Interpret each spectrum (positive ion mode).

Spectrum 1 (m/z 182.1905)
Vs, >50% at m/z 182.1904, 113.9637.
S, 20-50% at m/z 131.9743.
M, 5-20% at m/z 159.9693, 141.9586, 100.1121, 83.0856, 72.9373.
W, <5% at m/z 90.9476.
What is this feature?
Composition C12H24N+; not identified further. Some main peaks are unassigned, so the spectrum may be mixed. Retention time: 121 s.

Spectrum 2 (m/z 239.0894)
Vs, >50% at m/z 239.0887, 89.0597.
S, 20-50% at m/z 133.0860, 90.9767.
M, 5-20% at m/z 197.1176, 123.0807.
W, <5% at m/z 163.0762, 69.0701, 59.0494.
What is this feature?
Unassigned. Retention time: 122 s.

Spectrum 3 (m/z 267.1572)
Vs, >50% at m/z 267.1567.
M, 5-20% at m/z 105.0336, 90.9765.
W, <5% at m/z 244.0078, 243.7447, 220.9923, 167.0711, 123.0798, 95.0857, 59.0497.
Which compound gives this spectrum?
Unassigned. Retention time: 123 s.

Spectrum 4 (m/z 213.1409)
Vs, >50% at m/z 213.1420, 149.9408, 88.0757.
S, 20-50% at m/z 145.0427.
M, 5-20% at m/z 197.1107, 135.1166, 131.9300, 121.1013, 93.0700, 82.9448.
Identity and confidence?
Unknown. Retention time: 126 s.

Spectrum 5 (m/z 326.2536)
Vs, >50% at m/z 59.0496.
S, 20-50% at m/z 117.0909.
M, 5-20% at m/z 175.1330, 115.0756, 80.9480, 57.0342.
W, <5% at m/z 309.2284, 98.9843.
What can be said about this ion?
Tentatively PPG (5), CC(O)COC(C)COC(C)COC(C)COC(C)CO (C15H32O6, [M+NH4]+). Class: Organooxygen compounds. Confidence 0.69. Retention time: 127 s.
Ranked candidates for C15H32O6 [M+NH4]+: PPG (5), CC(O)COC(C)COC(C)COC(C)COC(C)CO 0.69; OCCCOCCCOCCCOCCCOCCCO 0.09; CC(O)COCC(C)OC(C)COCC(C)OC(C)CO 0.03; other 0.19
Assigned peaks: 57.0342 C3H5O+; 59.0496 C3H7O+; 115.0756 C6H11O2+; 117.0909 C6H13O2+; 175.1330 C9H19O3+; 309.2284 C15H33O6+

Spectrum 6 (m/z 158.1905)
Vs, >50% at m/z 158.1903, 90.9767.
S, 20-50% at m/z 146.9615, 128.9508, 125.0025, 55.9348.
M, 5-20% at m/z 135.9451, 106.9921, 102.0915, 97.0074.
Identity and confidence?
No confident match or formula. Retention time: 127 s.

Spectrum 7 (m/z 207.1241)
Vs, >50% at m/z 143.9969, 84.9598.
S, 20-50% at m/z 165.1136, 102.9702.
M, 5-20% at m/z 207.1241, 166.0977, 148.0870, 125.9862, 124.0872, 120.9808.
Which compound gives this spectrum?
Best ion formula, uncertain: C10H15N4O+. The call may need more than this one scan. Some main peaks are unassigned, so the spectrum may be mixed. Retention time: 128 s.

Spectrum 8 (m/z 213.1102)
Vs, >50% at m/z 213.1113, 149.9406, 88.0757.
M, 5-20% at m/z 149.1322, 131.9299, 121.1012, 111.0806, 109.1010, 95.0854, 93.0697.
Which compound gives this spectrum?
Unknown. Retention time: 129 s.

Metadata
Acquired on: Q Exactive
This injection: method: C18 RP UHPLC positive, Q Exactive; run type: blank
Dataset: Neurogerm Core buffer-stored samples.
